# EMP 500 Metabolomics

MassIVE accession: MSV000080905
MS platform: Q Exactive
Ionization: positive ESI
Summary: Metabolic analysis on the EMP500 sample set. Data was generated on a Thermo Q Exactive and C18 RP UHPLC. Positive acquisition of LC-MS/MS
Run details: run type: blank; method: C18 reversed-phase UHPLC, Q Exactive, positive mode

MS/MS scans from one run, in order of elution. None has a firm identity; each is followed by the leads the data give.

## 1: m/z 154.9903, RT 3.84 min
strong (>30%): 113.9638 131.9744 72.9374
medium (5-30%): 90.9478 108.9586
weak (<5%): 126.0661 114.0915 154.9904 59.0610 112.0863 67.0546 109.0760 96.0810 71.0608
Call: Reads as inorganic or metal-containing ion. (p = 0.80)

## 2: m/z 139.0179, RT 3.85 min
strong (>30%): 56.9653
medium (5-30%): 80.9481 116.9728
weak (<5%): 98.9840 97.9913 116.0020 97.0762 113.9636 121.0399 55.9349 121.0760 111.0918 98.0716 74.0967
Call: Reads as inorganic or metal-containing ion. (p = 0.80)

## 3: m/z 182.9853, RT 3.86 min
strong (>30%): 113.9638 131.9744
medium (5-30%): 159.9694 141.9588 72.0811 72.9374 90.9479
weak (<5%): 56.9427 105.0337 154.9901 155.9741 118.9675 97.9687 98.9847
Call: Reads as inorganic or metal-containing ion. (p = 0.80)

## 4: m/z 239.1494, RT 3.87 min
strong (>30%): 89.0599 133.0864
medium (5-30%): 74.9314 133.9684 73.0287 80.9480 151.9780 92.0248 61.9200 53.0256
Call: Main product ions: 133.0864 C6H13O3+, 89.0599 C4H9O2+, 73.0287 C3H5O2+. Likely pentaethylene glycol, OCCOCCOCCOCCOCCO (C10H22O6, [M+H]+). (p = 0.88).
Candidates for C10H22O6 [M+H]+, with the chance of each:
pentaethylene glycol, OCCOCCOCCOCCOCCO 0.88
none of these 0.12

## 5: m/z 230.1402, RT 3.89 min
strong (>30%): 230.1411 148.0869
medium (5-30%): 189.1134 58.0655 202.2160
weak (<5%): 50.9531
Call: Composition C12H16N5+; not identified further. This scan alone may not settle the call. (p = 0.96)

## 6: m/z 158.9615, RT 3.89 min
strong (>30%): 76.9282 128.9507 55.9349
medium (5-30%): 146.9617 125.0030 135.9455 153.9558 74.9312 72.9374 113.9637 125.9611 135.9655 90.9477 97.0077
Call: Reads as inorganic or metal-containing ion. (p = 0.80)

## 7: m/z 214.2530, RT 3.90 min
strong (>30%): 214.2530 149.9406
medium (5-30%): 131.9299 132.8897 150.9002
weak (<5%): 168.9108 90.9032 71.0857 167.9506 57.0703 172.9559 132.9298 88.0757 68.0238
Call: Ion formula probably C14H32N+.

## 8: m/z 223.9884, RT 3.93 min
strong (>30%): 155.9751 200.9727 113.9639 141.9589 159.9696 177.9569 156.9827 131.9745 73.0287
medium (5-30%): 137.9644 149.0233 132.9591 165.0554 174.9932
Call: Reads as inorganic or metal-containing ion. (p = 0.80)
